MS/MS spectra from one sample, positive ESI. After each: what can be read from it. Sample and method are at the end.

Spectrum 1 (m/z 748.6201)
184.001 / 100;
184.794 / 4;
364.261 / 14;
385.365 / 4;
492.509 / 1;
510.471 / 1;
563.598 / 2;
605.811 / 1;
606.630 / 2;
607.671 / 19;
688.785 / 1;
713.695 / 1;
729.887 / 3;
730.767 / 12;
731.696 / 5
Tentative composition C42H87NO7P+. Elutes at 65.1 min.

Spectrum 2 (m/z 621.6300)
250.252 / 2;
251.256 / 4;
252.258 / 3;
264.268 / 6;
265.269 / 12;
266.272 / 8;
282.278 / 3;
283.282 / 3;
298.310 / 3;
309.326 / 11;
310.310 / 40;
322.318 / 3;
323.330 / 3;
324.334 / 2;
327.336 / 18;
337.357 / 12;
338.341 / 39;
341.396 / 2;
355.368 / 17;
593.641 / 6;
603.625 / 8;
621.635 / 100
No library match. Ranked ion formulas (unconfirmed): C40H81N2O2+ (score 0.11, explains 67%). Elutes at 65.1 min.

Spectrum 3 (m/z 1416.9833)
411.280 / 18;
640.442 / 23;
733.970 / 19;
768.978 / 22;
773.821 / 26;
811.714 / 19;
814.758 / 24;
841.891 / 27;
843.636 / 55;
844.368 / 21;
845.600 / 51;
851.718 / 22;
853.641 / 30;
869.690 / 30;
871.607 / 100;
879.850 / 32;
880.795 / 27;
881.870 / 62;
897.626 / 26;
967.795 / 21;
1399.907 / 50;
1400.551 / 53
Tentative composition C77H144NO17P2+. This scan alone may not settle the call. Much of the strong signal is not assigned to this ion. Elutes at 65.3 min.

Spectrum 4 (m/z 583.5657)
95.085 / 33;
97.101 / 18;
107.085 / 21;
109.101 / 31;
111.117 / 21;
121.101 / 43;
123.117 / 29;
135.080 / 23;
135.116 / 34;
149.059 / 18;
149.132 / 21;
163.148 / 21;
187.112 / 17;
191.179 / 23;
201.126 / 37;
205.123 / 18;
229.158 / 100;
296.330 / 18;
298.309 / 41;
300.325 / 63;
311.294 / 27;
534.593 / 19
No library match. Formula: undetermined. Small ions: 163.148 C12H19+, 149.132 C11H17+, 123.117 C9H15+, 121.101 C9H13+, 111.117 C8H15+, 109.101 C8H13+, 107.085 C8H11+, 97.101 C7H13+, 95.085 C7H11+. Elutes at 65.6 min.

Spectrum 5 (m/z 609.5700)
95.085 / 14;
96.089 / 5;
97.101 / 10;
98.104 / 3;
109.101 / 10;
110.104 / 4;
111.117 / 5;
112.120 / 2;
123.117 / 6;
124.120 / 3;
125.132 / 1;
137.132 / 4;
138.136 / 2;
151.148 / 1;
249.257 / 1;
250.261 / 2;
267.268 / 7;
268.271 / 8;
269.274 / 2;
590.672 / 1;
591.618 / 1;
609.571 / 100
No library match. Formula: undetermined. Small ions: 151.148 C11H19+, 137.132 C10H17+, 125.132 C9H17+, 123.117 C9H15+, 111.117 C8H15+, 109.101 C8H13+, 97.101 C7H13+, 95.085 C7H11+. Elutes at 65.7 min.

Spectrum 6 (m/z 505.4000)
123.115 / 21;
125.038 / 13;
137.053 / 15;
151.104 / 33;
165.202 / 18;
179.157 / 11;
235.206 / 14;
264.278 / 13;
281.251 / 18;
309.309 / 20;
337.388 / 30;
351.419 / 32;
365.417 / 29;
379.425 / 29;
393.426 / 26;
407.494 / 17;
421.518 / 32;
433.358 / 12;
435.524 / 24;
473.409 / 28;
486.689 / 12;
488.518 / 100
Tentative composition C30H53N2O4+. This scan alone may not settle the call. Much of the strong signal is not assigned to this ion. Elutes at 65.7 min.

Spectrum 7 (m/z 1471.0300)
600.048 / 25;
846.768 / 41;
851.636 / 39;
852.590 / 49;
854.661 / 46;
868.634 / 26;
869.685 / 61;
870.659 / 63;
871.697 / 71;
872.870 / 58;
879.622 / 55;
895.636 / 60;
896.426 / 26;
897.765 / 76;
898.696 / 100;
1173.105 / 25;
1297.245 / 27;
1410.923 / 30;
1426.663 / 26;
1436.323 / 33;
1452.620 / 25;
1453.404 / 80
Tentative composition C81H150NO17P2+. This scan alone may not settle the call. Much of the strong signal is not assigned to this ion. Elutes at 65.8 min.

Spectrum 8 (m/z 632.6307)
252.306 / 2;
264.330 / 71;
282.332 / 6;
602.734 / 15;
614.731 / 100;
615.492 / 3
Tentative composition C42H82NO2+. This scan alone may not settle the call. Much of the strong signal is not assigned to this ion. Elutes at 65.9 min.

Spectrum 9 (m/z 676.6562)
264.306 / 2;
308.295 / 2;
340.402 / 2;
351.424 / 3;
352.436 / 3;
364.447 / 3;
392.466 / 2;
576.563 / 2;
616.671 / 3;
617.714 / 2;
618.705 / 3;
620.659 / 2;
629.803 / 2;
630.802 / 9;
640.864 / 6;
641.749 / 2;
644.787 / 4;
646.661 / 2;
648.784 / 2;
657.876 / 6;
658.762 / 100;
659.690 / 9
Composition C44H86NO3+; not identified further. This scan alone may not settle the call. Elutes at 65.9 min.

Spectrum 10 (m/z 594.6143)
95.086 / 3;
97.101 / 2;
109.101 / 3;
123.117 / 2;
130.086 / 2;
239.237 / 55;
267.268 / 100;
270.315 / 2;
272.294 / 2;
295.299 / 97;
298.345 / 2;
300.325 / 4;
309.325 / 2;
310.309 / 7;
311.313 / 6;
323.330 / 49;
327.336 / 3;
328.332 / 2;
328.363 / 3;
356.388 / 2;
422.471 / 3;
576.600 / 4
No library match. Ranked ion formulas (unconfirmed): C39H80NO2+ (score 0.87, explains 87%). Top candidate: [M+H]+ of C39H79NO2. If C39H80NO2+: peaks explained: 323.330 C22H43O+, 310.309 C20H40NO+, 300.325 C19H42NO+, 295.299 C20H39O+, 267.268 C18H35O+, 239.237 C16H31O+. Elutes at 65.9 min.

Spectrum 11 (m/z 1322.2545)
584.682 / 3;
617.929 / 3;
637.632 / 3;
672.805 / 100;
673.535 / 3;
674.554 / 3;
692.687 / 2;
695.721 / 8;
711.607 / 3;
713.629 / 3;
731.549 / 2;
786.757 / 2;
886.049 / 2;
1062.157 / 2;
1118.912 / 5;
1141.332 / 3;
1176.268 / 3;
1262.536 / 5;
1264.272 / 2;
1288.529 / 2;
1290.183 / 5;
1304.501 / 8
Tentative composition C84H166N2NaO6+. Another ion of the same compound would help confirm this. Much of the strong signal is not assigned to this ion. Elutes at 66.0 min.

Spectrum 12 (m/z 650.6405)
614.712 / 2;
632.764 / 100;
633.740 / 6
Tentative composition C42H84NO3+. This scan alone may not settle the call. Much of the strong signal is not assigned to this ion. Elutes at 66.0 min.

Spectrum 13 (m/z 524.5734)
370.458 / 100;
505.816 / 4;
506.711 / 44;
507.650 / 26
Tentative composition C35H74NO+. Elutes at 66.1 min.

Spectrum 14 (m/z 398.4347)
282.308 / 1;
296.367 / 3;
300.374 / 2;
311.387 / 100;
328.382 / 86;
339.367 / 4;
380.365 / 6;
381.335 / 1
Tentative composition C26H56NO+. This scan alone may not settle the call. Much of the strong signal is not assigned to this ion. Elutes at 66.3 min.

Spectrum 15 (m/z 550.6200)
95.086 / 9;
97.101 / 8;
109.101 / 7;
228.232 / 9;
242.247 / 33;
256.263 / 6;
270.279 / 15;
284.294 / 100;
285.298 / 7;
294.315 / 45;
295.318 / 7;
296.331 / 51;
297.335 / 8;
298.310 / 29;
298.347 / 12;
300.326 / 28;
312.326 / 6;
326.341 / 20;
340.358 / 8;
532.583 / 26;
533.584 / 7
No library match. Formula: undetermined. Small ions: 109.101 C8H13+, 97.101 C7H13+, 95.086 C7H11+. Elutes at 66.5 min.

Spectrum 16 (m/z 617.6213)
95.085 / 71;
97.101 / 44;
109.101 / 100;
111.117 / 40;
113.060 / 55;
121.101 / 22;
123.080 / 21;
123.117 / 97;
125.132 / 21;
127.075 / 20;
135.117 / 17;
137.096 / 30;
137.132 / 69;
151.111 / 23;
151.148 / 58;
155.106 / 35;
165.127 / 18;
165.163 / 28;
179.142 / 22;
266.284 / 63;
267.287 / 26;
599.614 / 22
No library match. Ranked ion formulas (unconfirmed): C42H81O2+ (score 0.88, explains 90%). If C42H81O2+: fragment formulas: 599.614 C42H79O+, 179.142 C12H19O+, 165.163 C12H21+, 165.127 C11H17O+, 155.106 C9H15O2+, 151.148 C11H19+, 151.111 C10H15O+, 137.132 C10H17+, 137.096 C9H13O+, 135.117 C10H15+, 127.075 C7H11O2+, 125.132 C9H17+, 123.117 C9H15+, 123.080 C8H11O+, 121.101 C9H13+, 113.060 C6H9O2+, 111.117 C8H15+, 109.101 C8H13+, 97.101 C7H13+, 95.085 C7H11+. Losses from the precursor: H2O to 599.614. Elutes at 66.6 min.

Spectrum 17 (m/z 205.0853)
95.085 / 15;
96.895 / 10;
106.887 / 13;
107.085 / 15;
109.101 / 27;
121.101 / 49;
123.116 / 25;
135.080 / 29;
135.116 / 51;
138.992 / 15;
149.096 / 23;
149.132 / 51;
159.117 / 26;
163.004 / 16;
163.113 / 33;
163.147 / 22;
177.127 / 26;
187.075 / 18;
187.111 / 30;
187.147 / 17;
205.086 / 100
Composition C12H13O3+; not identified further. This scan alone may not settle the call. Elutes at 66.7 min.

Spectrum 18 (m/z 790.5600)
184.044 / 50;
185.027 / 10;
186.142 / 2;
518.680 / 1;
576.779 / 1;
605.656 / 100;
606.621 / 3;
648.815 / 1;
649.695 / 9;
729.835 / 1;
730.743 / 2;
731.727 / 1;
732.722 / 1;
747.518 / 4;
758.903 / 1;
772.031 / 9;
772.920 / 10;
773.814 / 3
Tentative composition C42H81NO10P+. This scan alone may not settle the call. Much of the strong signal is not assigned to this ion. Elutes at 66.7 min.

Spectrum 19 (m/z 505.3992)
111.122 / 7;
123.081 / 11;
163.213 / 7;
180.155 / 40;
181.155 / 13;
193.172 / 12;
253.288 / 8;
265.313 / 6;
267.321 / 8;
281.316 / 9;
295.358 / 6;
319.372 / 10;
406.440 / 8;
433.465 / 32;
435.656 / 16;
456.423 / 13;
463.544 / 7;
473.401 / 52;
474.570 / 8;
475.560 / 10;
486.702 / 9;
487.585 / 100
Tentative composition C30H53N2O4+. This scan alone may not settle the call. Elutes at 66.7 min.

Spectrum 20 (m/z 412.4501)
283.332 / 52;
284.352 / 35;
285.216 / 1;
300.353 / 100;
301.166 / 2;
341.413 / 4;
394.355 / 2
Composition C27H58NO+; not identified further. This scan alone may not settle the call. Much of the strong signal is not assigned to this ion. Elutes at 66.8 min.

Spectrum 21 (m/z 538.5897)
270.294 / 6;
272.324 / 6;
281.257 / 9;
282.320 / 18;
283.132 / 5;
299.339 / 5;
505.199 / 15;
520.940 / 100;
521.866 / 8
Composition C36H76NO+; not identified further. This scan alone may not settle the call. Elutes at 67.2 min.

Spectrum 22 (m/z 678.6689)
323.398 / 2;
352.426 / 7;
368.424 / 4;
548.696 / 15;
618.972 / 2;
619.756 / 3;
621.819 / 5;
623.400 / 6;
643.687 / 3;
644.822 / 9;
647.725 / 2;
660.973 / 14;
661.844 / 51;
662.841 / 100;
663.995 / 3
Likely inorganic or metal-containing ion. This scan alone may not settle the call. Elutes at 67.4 min.

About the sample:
Source: Homo sapiens
Acquired on: LTQ Orbitrap Velos
Preparation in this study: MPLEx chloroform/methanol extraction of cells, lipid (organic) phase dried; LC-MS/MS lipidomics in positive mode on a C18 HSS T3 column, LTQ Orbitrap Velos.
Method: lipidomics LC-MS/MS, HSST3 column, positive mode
Treatment: icMERS-CoV infection
Material: primary lung fibroblasts
Time: 36 h
Dataset: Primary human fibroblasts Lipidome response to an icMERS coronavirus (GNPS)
